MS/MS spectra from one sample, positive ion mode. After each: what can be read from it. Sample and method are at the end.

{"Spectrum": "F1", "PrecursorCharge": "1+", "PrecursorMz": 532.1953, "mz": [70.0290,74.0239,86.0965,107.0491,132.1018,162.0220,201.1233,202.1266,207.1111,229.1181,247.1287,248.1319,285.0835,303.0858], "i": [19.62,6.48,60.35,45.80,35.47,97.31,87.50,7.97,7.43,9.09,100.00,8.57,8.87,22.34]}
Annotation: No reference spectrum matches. Candidate ion formulas, none certain: C22H34N3O10S+ (100% of fragment height). Fragments with one fitting formula: 132.1018 C6H14NO2+, 107.0491 C7H7O+, 86.0965 C5H12N+, 74.0239 C2H4NO2+, 70.0290 C3H4NO+. Retention 40 s.

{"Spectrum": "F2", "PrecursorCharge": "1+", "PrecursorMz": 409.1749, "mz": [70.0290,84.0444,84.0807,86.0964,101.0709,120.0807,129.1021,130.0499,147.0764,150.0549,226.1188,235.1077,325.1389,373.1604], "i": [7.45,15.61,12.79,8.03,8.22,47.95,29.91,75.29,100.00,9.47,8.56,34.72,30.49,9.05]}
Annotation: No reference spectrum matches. Candidate ion formulas, none certain: C23H25N2O5+ (87% of fragment height). Top candidate: [M+H]+ of C23H24N2O5. Assuming C23H25N2O5+: main product ions: 235.1077 C12H15N2O3+, 150.0549 C8H8NO2+, 147.0764 C5H11N2O3+, 130.0499 C5H8NO3+, 129.1021 C6H13N2O+, 120.0807 C8H10N+, 101.0709 C4H9N2O+, 86.0964 C5H12N+, 84.0807 C5H10N+, 84.0444 C4H6NO+, 70.0290 C3H4NO+. Retention 41 s.

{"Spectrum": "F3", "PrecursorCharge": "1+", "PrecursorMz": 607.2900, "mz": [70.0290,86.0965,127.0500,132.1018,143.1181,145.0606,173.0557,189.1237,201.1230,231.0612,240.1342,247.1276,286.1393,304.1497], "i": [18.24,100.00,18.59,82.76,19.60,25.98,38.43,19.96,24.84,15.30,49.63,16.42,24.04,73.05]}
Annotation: The ion at 304.1497 would be the monomer if this is a proton-bound dimer. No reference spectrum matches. Formula: undetermined. Fragments with one fitting formula: 173.0557 C6H9N2O4+, 145.0606 C5H9N2O3+, 143.1181 C7H15N2O+, 127.0500 C5H7N2O2+, 86.0965 C5H12N+, 70.0290 C3H4NO+. Retention 41 s.

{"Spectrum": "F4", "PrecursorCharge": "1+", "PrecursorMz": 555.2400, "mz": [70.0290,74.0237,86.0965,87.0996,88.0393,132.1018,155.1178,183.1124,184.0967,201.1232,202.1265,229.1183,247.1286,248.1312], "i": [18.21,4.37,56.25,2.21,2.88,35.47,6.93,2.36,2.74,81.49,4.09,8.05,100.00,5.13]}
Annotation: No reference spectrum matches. Candidate ion formulas, none certain: C22H39N2O14+ (94% of fragment height). Fragments with one fitting formula: 86.0965 C5H12N+, 70.0290 C3H4NO+. Retention 41 s.

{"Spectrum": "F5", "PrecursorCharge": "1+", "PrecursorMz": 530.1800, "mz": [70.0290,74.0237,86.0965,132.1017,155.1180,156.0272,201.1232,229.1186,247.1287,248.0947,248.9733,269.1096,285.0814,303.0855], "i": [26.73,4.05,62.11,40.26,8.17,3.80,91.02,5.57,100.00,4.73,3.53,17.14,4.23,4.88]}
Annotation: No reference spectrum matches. Candidate ion formulas, none certain: C22H32N3O10S+ (93% of fragment height). Fragments with one fitting formula: 155.1180 C8H15N2O+, 86.0965 C5H12N+, 70.0290 C3H4NO+. Retention 43 s.

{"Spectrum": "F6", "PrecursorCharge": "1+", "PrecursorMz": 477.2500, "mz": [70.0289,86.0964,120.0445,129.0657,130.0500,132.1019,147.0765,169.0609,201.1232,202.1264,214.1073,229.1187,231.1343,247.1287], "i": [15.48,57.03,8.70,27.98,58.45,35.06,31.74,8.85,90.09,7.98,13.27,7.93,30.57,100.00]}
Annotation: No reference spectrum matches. Candidate ion formulas, none certain: C25H38N2O5P+ (94% of fragment height). Fragments with one fitting formula: 147.0765 C5H11N2O3+, 132.1019 C6H14NO2+, 130.0500 C5H8NO3+, 129.0657 C5H9N2O2+, 86.0964 C5H12N+, 70.0289 C3H4NO+. Retention 43 s.

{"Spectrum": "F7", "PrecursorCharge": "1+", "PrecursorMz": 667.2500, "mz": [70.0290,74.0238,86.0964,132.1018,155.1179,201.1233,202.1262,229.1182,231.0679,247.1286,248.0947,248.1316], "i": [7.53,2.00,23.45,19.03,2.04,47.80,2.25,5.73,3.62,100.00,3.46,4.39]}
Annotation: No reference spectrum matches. Candidate ion formulas, none certain: C34H39N2O12+ (96% of fragment height). Fragments with one fitting formula: 86.0964 C5H12N+, 70.0290 C3H4NO+. Retention 43 s.

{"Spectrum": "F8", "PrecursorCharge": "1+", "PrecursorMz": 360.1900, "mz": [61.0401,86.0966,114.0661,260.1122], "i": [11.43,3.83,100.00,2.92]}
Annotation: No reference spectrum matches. Candidate ion formulas, none certain: C19H26N3O4+ (81% of fragment height). Retention 45 s.

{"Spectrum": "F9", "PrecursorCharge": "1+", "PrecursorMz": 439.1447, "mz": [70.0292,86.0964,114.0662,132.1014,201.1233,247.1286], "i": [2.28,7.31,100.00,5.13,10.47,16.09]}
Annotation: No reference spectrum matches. Candidate ion formulas, none certain: C18H23N4O9+ (100% of fragment height). Fragments with one fitting formula: 86.0964 C5H12N+. Retention 45 s.

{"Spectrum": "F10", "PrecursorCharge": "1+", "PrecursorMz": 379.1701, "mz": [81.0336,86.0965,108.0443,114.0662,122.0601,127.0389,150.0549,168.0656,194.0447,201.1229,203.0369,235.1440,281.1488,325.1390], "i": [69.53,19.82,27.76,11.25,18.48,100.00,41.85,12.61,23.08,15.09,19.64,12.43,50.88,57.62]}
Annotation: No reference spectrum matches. Formula: undetermined. Precursor loses 3 H2O to 325.1390. Fragments with one fitting formula: 168.0656 C8H10NO3+, 122.0601 C7H8NO+, 108.0443 C6H6NO+, 86.0965 C5H12N+, 81.0336 C5H5O+. Retention 45 s.

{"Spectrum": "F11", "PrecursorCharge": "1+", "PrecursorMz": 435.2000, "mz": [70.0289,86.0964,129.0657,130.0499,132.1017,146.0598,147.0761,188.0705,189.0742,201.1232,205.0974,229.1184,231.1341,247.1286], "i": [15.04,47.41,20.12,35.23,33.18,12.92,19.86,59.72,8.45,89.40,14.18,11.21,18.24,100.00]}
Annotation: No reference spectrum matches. Formula: undetermined. Fragments with one fitting formula: 147.0761 C5H11N2O3+, 130.0499 C5H8NO3+, 129.0657 C5H9N2O2+, 86.0964 C5H12N+, 70.0289 C3H4NO+. Retention 50 s.

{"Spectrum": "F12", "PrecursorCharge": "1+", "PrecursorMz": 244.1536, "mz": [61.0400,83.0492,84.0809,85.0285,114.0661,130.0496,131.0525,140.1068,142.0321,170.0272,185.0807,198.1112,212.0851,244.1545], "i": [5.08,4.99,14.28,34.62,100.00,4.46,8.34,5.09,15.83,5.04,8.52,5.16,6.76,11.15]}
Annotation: Ion formula C12H22NO4+; adduct and structure open. Retention 51 s.

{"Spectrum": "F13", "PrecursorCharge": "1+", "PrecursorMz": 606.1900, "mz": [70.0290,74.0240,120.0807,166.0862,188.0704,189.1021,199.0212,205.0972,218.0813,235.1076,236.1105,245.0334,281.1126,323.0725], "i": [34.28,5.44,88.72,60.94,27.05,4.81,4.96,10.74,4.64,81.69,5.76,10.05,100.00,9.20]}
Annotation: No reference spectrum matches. Candidate ion formulas, none certain: C20H37N3O16P+ (97% of fragment height). Fragments with one fitting formula: 120.0807 C8H10N+, 74.0240 C2H4NO2+, 70.0290 C3H4NO+. Retention 52 s.

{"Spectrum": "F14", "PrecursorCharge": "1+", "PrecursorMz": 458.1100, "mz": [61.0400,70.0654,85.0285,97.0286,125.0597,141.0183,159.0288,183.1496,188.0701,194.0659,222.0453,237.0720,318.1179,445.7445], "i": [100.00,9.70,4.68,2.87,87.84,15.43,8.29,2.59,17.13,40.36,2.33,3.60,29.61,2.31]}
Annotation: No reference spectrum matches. Formula: undetermined. Fragments with one fitting formula: 125.0597 C7H9O2+, 70.0654 C4H8N+. Retention 58 s.

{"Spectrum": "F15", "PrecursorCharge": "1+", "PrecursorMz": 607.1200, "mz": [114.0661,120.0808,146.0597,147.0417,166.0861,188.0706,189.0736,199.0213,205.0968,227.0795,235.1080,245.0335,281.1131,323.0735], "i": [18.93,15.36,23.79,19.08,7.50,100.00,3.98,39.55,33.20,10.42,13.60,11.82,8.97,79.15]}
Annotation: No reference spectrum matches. Formula: undetermined. Fragments with one fitting formula: 120.0808 C8H10N+, 114.0661 C4H8N3O+. Retention 58 s.

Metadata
Sample origin: Homo sapiens
MS platform: Q Exactive
Preparation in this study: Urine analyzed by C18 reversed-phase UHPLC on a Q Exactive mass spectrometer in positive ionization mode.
Run details: material: urine; method: C18 RP-UHPLC positive mode, Q Exactive; clinical group: healthy
Dataset: SEED Grants - - Urine
